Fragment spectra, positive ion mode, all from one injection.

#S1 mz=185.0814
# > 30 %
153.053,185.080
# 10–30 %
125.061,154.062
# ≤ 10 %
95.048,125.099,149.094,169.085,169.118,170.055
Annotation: Ion formula C9H13O4+; adduct and structure open. A better scan would help confirm this. Retention time: 132 s.

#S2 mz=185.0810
# > 30 %
153.054 [C8H9O3+],185.081 [precursor]
# 10–30 %
125.059 [C7H9O2+],154.063 [C8H10O3+•]
# ≤ 10 %
123.079,155.067,167.071 [C9H11O3+],169.086,170.054,171.057
Annotation: C9H13O4+; most likely C9H12O4 as [M+H]+. No structure assigned. (p = 0.83). Retention time: 135 s.

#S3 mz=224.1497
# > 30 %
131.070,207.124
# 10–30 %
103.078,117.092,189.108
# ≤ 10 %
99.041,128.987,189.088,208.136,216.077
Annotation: Tentative composition C9H22NO5+. This ion alone may not settle the call. Retention time: 135 s.

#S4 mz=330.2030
# > 30 %
149.060 [C9H9O2+],200.104 [C11H15NNaO+],330.203 [precursor]
# 10–30 %
137.060 [C8H9O2+],149.093 [C8H14NaO+],154.124,167.070 [C9H11O3+],311.173
# ≤ 10 %
249.159,265.128
Annotation: Tentative composition C18H29NNaO3+. (p = 0.73). Retention time: 137 s.
Candidates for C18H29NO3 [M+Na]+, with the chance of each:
- Dihydrocapsaicin, COc1cc(CNC(=O)CCCCCCC(C)C)ccc1O: 0.26
- n-vanillyldecanamide, CCCCCCCCCC(=O)NCc1ccc(O)c(OC)c1: 0.05
- other: 0.69

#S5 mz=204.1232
# > 30 %
187.097 [C9H15O4+]
# 10–30 %
123.080 [C8H11O+],124.084,151.076 [C9H11O2+],169.086 [C9H13O3+]
# ≤ 10 %
95.086 [C7H11+],143.109,153.073,171.105,188.097
Annotation: C9H18NO4+; most likely C9H14O4 as [M+NH4]+. No structure assigned. A better scan would help confirm this. (p = 0.92). Retention time: 137 s.

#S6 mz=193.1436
# > 30 %
117.091 [C6H13O2+],193.142 [precursor]
# 10–30 %
99.082,135.078,175.133 [C9H19O3+]
# ≤ 10 %
101.059 [C5H9O2+],157.124,161.059,162.058,174.094
Annotation: C9H21O4+; most likely C9H20O4 as [M+H]+. No structure assigned. (p = 0.83). Retention time: 139 s.

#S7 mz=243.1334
# > 30 %
132.101 [C6H14NO2+],197.127 [C10H17N2O2+],207.136,243.134 [precursor]
# 10–30 %
86.095 [C5H12N+],149.096 [C10H13O+],163.112,209.120,225.151
# ≤ 10 %
181.127
Annotation: C11H19N2O4+; most likely C11H18N2O4 as [M+H]+. No structure assigned. Likely class: Carboxylic acids and derivatives. (p = 0.83). Retention time: 144 s.
Candidates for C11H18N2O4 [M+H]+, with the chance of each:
- Pyroglutamylleucine, CC(C)CC(NC(=O)C1CCC(=O)N1)C(=O)O: 0.38
- PyroglutamylIsoleucine, CCC(C)C(NC(=O)C1CCC(=O)N1)C(=O)O: 0.04
- other: 0.58

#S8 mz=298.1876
# > 30 %
281.161 [C12H25O7+]
# 10–30 %
99.043 [C5H7O2+],103.040 [C4H7O3+],119.068,165.075 [C6H13O5+],181.092,223.117 [C9H19O6+],263.141
# ≤ 10 %
282.165,296.191
Annotation: C12H28NO7+; most likely C12H24O7 as [M+NH4]+. No structure assigned. A better scan would help confirm this. (p = 0.84). Retention time: 150 s.

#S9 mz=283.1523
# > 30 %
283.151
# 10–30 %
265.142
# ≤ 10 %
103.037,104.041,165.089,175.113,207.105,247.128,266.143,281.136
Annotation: Tentative composition C15H23O5+. A better scan would help confirm this. Retention time: 151 s.

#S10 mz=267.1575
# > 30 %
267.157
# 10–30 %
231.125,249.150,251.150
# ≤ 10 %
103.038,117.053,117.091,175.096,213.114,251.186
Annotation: Tentative composition C15H23O4+. Retention time: 159 s.

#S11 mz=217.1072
# > 30 %
173.080 [C8H13O4+],217.107 [precursor]
# 10–30 %
111.043 [C6H7O2+],155.069 [C8H11O3+]
# ≤ 10 %
101.059 [C5H9O2+],127.076 [C7H11O2+],129.056 [C6H9O3+],173.106,174.084,199.095 [C10H15O4+]
Annotation: Tentative composition C10H17O5+. (p = 0.68). Retention time: 162 s.
Candidates, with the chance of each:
- 6-[2-(2-hydroxyethoxy)ethoxy]-6-oxohexanoic acid, O=C(O)CCCCC(=O)OCCOCCO as [M+H-H2O]+: 0.06
- Lactone G (AA-DEG), O=C1CCCCC(=O)OCCOCCO1 as [M+H]+: 0.05
- other: 0.89

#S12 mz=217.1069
# > 30 %
217.107 [precursor]
# 10–30 %
111.043 [C6H7O2+],155.070 [C8H11O3+],173.080 [C8H13O4+]
# ≤ 10 %
101.062,125.094,129.054 [C6H9O3+],189.089,199.095 [C10H15O4+],201.090
Annotation: [M+H]+ of C10H16O5; best candidate, uncertain: Lactone G (AA-DEG), O=C1CCCCC(=O)OCCOCCO1. A better scan would help confirm this. (p = 0.58). Retention time: 165 s.
Candidates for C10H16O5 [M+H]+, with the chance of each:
- Lactone G (AA-DEG), O=C1CCCCC(=O)OCCOCCO1: 0.58
- other: 0.42

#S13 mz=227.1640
# > 30 %
209.154 [C13H21O2+]
# 10–30 %
123.082,127.110 [C8H15O+],151.110,153.090,191.104,191.143 [C13H19O+],209.115,210.158,227.162 [precursor]
Annotation: C13H23O3+; most likely C13H22O3 as [M+H]+. No structure assigned. (p = 0.74). Retention time: 166 s.

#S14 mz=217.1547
# > 30 %
139.112 [C9H15O+],157.122 [C9H17O2+],217.152
# 10–30 %
87.055 [C3H7N2O+],95.084,113.094,121.101 [C9H13+],173.082,189.091,201.090
Annotation: Tentative composition C10H21N2O3+. The call may need more than this one scan. (p = 0.73). Retention time: 173 s.

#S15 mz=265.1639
# > 30 %
131.070 [C6H11O3+],249.111,265.162 [precursor]
# 10–30 %
103.074 [C5H11O2+]
# ≤ 10 %
117.092,132.072,175.131,189.113 [C9H17O4+],231.134,249.150
Annotation: C12H25O6+; most likely C12H24O6 as [M+H]+. No structure assigned. A better scan would help confirm this. (p = 0.80). Retention time: 175 s.
Candidates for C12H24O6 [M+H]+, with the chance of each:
- 18-Crown-6, C1COCCOCCOCCOCCOCCO1: 0.34
- 2-[2-(2-hydroxypropoxy)propoxy]propyl 2-hydroxypropanoate, CC(O)COC(C)COC(C)COC(=O)C(C)O: 0.03
- other: 0.63

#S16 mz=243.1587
# > 30 %
125.095 [C8H13O+],143.107 [C8H15O2+],225.110,243.159 [precursor]
# 10–30 %
99.045 [C5H7O2+],101.059 [C5H9O2+],107.086 [C8H11+],161.094,207.103,207.140
Annotation: C13H23O4+; most likely C13H22O4 as [M+H]+. No structure assigned. (p = 0.83). Retention time: 176 s.

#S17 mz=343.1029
# > 30 %
181.049 [C9H9O4+]
# 10–30 %
199.061 [C9H11O5+],325.091 [C15H17O8+],343.102 [precursor]
# ≤ 10 %
140.047,163.076 [C10H11O2+],182.052,325.220,326.096,341.195
Annotation: [M+H-H2O]+ of C15H20O10; a weak lead is COc1cc(C(=O)OCC2OC(O)C(O)C(O)C2O)cc(OC)c1O or something close to it. (p = 0.55). Retention time: 177 s.
Candidates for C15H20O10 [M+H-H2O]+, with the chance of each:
- COc1cc(C(=O)OCC2OC(O)C(O)C(O)C2O)cc(OC)c1O: 0.55
- Benzoic acid + 1O, 2MeO, O-Hex, COc1cc(C(=O)OC2OC(CO)C(O)C(O)C2O)cc(OC)c1O: 0.05
- other: 0.40

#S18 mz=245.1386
# > 30 %
245.139 [precursor]
# 10–30 %
125.096 [C8H13O+],189.112 [C9H17O4+],227.127 [C12H19O4+]
# ≤ 10 %
97.100 [C7H13+],107.087,171.100 [C9H15O3+],190.110,211.132,227.162
Annotation: Ion formula C12H21O5+; adduct and structure open. (p = 0.96). Retention time: 179 s.

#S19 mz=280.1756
# > 30 %
189.113 [C9H17O4+],227.126 [C12H19O4+],245.139 [C12H21O5+]
# 10–30 %
125.096 [C8H13O+],246.141,263.151
# ≤ 10 %
97.103,143.103,171.103 [C9H15O3+],228.130
Annotation: A weak lead: MG 9:1;O2, C12H22O6, [M+NH4]+. (p = 0.54). Retention time: 186 s.

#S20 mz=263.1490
# > 30 %
189.111 [C9H17O4+],227.127 [C12H19O4+],245.138 [C12H21O5+]
# 10–30 %
125.097 [C8H13O+],171.102 [C9H15O3+],227.162
# ≤ 10 %
97.101 [C7H13+],190.116,228.135,246.143
Annotation: A weak lead: MG 9:1;O2, C12H22O6, [M+H]+. (p = 0.50). Retention time: 188 s.

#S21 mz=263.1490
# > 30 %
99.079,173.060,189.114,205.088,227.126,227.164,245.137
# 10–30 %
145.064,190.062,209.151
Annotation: Ion formula C12H23O6+; adduct and structure open. A better scan would help confirm this. Retention time: 189 s.

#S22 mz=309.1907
# > 30 %
117.054 [C5H9O3+],117.090 [C6H13O2+],307.151
# 10–30 %
175.095,175.135,193.107 [C8H17O5+],291.103
# ≤ 10 %
135.065 [C5H11O4+],263.105,293.149
Annotation: C14H29O7+; most likely C14H28O7 as [M+H]+. No structure assigned. A better scan would help confirm this. (p = 0.91). Retention time: 191 s.

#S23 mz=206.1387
# > 30 %
189.112 [C9H17O4+]
# 10–30 %
125.097 [C8H13O+],145.064,171.104,190.114,206.139 [precursor]
# ≤ 10 %
135.076,149.096,165.137,173.061
Annotation: Ion formula C9H20NO4+; adduct and structure open. A better scan would help confirm this. (p = 0.96). Retention time: 194 s.

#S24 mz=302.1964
# > 30 %
267.159 [C15H23O4+]
# 10–30 %
209.117 [C12H17O3+],249.147 [C15H21O3+],268.160
# ≤ 10 %
139.079,149.103,167.109,207.141,231.142,283.152
Annotation: Tentative composition C15H28NO5+. A better scan would help confirm this. (p = 0.81). Retention time: 195 s.

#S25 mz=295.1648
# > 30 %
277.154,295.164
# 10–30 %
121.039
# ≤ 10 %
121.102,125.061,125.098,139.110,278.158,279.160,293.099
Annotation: Likely metal adduct ion. (p = 0.53). Retention time: 196 s.

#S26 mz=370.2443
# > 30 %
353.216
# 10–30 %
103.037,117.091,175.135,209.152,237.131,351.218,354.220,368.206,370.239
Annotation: Mass differences fit NH3 to 353.216. Candidate ion formulas, none certain: C16H36NO8+ (score 0.49, explains 54%). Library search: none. Retention time: 197 s.

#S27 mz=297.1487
# > 30 %
279.138 [C19H19O2+],297.149 [precursor]
# 10–30 %
99.080 [C6H11O+],211.073,237.092 [C16H13O2+],277.154,280.144,295.166
# ≤ 10 %
223.075 [C15H11O2+],251.107 [C17H15O2+]
Annotation: C19H21O3+; most likely C19H20O3 as [M+H]+. No structure assigned. (p = 0.84). Retention time: 206 s.

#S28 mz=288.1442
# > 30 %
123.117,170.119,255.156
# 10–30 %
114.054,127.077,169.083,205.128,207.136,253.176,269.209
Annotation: By mass alone: 123.117 C9H15+. No formula scored well. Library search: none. Retention time: 212 s.

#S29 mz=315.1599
# > 30 %
149.060 [C9H9O2+],211.076 [C14H11O2+],279.137 [C19H19O2+]
# 10–30 %
107.049 [C7H7O+],225.090 [C15H13O2+],237.091 [C16H13O2+],267.169,280.143,281.150,297.151
Annotation: C19H23O4+; most likely C19H22O4 as [M+H]+. No structure assigned. (p = 0.83). Retention time: 216 s.

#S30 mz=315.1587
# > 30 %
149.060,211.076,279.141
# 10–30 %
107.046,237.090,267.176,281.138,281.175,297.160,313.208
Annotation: C19H23O4+; most likely C19H22O4 as [M+H]+. No structure assigned. Retention time: 218 s.

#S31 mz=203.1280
# > 30 %
139.111 [C9H15O+],187.134,203.127 [precursor]
# 10–30 %
93.069 [C7H9+],121.100 [C9H13+],185.116 [C10H17O3+]
# ≤ 10 %
94.072,97.100 [C7H13+],167.104,187.094
Annotation: C10H19O4+; most likely C10H18O4 as [M+H]+. No structure assigned. (p = 0.90). Retention time: 219 s.
Candidates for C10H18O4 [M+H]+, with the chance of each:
- Sebacic acid, O=C(O)CCCCCCCCC(=O)O: 0.26
- other: 0.74

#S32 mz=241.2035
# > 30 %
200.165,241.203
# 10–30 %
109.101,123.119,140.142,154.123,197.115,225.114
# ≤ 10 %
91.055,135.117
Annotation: No formula scored well. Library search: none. Retention time: 221 s.

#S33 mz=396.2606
# > 30 %
131.069 [C6H11O3+],381.247,396.255 [precursor]
# 10–30 %
115.076 [C6H11O2+],160.134 [C8H18NO2+],189.113 [C9H17O4+],247.155 [C12H23O5+],379.234 [C18H35O8+]
# ≤ 10 %
103.074,127.074 [C7H11O2+]
Annotation: C18H38NO8+; most likely C18H34O8 as [M+NH4]+. No structure assigned. A better scan would help confirm this. (p = 0.86). Retention time: 237 s.

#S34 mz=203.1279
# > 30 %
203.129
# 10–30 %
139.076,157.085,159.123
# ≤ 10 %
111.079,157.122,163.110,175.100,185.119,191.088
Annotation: Ion formula C10H19O4+; adduct and structure open. Retention time: 242 s.

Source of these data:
Study organism: Homo sapiens
Acquired on: maXis
Study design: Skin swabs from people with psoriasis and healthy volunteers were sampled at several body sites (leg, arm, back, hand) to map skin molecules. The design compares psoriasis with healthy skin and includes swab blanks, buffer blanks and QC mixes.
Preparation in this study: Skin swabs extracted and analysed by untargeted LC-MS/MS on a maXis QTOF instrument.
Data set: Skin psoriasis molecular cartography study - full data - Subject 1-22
